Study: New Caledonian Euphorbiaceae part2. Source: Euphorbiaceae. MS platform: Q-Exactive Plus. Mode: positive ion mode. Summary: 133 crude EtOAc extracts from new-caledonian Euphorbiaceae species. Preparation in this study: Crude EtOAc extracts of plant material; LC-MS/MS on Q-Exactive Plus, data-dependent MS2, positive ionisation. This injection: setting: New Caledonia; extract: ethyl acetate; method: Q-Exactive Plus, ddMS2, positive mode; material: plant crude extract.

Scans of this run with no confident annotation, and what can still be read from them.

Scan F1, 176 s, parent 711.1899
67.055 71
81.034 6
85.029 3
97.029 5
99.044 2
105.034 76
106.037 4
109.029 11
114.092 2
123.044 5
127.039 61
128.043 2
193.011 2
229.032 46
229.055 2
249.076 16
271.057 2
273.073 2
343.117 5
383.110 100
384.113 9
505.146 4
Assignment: By mass alone: 127.039 C6H7O3+, 123.044 C7H7O2+, 109.029 C6H5O2+, 81.034 C5H5O+, 67.055 C5H7+.

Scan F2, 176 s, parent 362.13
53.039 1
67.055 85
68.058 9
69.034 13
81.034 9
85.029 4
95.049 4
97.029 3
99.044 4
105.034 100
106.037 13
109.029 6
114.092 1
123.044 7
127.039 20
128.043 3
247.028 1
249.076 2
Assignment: Ion formula probably C19H21O7+. What was isolated is the M+1 isotope of that ion.

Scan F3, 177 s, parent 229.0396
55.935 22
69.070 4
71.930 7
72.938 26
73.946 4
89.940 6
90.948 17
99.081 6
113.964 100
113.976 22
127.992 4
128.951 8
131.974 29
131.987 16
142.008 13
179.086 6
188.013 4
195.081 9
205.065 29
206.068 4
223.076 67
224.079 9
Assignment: Likely inorganic or metal-containing ion.

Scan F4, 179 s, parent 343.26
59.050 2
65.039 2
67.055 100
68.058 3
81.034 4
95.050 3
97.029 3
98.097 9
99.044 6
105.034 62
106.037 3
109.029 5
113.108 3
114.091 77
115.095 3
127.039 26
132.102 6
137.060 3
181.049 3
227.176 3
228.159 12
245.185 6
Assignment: By mass alone: 132.102 C6H14NO2+, 127.039 C6H7O3+, 114.091 C6H12NO+, 98.097 C6H12N+, 67.055 C5H7+.

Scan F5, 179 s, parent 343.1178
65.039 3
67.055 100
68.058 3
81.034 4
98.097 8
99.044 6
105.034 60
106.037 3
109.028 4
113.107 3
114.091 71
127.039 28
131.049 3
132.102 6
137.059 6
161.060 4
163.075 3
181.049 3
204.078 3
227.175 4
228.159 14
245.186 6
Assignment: By mass alone: 127.039 C6H7O3+, 114.091 C6H12NO+, 99.044 C5H7O2+, 98.097 C6H12N+, 67.055 C5H7+.

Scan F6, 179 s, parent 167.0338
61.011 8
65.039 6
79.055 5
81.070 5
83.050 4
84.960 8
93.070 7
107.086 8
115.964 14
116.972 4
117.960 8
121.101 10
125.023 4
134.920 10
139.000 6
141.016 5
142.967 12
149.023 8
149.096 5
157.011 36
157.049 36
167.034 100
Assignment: By mass alone: 125.023 C6H5O3+, 83.050 C5H7O+, 79.055 C6H7+, 65.039 C5H5+.

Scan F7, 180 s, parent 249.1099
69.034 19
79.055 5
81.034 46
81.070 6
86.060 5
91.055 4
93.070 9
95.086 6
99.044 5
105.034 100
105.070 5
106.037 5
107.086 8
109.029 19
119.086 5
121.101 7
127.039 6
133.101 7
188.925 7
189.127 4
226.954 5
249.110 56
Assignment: By mass alone: 109.029 C6H5O2+, 107.086 C8H11+, 93.070 C7H9+, 81.034 C5H5O+, 69.034 C4H5O+.

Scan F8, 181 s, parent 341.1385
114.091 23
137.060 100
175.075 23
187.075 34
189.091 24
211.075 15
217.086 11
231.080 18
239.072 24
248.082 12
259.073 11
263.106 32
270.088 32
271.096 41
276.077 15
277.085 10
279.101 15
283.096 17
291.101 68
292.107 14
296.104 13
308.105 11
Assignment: By mass alone: 114.091 C6H12NO+.

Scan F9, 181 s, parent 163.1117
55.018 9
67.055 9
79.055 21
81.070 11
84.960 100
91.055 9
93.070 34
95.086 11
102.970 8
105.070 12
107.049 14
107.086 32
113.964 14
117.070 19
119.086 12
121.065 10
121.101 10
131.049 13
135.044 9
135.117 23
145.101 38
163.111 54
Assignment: By mass alone: 145.101 C11H13+, 135.117 C10H15+, 107.086 C8H11+, 93.070 C7H9+, 79.055 C6H7+.

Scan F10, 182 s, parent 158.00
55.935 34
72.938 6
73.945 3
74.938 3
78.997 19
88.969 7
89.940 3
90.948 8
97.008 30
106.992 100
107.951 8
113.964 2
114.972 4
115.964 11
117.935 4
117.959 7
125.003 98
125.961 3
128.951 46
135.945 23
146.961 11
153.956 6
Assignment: Likely inorganic or metal-containing ion.

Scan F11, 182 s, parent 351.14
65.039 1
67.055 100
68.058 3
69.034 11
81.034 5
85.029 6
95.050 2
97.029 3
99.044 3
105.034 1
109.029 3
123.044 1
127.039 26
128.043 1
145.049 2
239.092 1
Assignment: By mass alone: 127.039 C6H7O3+, 85.029 C4H5O2+, 69.034 C4H5O+, 67.055 C5H7+.

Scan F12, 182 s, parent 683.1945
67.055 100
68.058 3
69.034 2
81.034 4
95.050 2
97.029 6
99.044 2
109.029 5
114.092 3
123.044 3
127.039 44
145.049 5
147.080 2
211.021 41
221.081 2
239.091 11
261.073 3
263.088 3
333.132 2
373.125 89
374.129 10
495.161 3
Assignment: By mass alone: 127.039 C6H7O3+, 109.029 C6H5O2+, 97.029 C5H5O2+, 67.055 C5H7+.

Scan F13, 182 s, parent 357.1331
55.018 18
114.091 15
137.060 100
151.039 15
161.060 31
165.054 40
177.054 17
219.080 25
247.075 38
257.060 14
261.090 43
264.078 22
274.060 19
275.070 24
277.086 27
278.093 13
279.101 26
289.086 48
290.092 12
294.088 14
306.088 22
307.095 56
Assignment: By mass alone: 114.091 C6H12NO+, 55.018 C3H3O+.

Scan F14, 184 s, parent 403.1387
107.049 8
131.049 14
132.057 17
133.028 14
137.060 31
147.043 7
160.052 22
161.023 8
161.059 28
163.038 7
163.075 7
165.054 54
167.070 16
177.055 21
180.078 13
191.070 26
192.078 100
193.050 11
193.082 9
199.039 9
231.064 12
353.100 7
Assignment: By mass alone: 107.049 C7H7O+.

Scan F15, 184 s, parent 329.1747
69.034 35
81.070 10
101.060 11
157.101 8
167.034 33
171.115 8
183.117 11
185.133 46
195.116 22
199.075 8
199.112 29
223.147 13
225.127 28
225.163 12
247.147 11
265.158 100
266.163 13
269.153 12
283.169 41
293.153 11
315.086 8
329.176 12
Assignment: By mass alone: 101.060 C5H9O2+, 81.070 C6H9+, 69.034 C4H5O+.

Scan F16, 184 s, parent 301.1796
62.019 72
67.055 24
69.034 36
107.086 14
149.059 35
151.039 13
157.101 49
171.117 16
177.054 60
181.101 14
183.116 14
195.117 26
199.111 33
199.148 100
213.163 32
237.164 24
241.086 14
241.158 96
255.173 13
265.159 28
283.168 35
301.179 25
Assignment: By mass alone: 171.117 C13H15+, 157.101 C12H13+, 107.086 C8H11+, 69.034 C4H5O+, 67.055 C5H7+.

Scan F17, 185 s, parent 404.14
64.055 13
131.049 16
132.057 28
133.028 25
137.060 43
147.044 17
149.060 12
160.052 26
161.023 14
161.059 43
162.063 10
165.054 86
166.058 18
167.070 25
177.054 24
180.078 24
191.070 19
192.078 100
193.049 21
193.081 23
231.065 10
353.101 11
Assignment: Reads as calcium adduct ion (CaC14H28N4O5S+).

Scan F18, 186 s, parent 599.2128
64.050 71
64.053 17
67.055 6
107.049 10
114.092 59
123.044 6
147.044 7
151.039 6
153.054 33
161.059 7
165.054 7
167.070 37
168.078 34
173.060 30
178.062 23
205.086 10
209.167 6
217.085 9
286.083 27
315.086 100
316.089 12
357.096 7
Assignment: By mass alone: 151.039 C8H7O3+, 123.044 C7H7O2+, 114.092 C6H12NO+, 107.049 C7H7O+.

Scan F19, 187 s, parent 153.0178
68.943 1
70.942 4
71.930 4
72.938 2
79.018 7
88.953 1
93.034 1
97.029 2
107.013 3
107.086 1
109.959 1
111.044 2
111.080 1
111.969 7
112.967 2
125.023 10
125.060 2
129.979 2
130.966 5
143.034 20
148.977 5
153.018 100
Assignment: By mass alone: 125.023 C6H5O3+, 97.029 C5H5O2+, 93.034 C6H5O+, 79.018 C5H3O+.

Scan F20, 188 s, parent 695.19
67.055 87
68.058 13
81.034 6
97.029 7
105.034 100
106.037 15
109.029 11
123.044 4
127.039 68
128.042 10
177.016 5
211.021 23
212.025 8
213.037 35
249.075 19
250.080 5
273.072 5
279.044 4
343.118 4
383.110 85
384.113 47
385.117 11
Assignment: By mass alone: 127.039 C6H7O3+, 109.029 C6H5O2+, 97.029 C5H5O2+, 81.034 C5H5O+, 67.055 C5H7+.

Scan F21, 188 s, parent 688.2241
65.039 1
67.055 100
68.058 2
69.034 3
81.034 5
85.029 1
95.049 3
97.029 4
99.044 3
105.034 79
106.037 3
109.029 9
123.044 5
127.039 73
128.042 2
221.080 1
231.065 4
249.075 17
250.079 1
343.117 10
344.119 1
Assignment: By mass alone: 127.039 C6H7O3+, 109.029 C6H5O2+, 67.055 C5H7+.

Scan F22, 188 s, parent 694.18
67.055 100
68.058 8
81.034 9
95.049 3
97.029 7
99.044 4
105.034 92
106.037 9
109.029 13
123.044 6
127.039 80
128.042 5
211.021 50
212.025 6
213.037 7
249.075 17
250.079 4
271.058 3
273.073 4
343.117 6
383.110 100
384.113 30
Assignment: By mass alone: 127.039 C6H7O3+, 109.029 C6H5O2+, 97.029 C5H5O2+, 81.034 C5H5O+, 67.055 C5H7+.
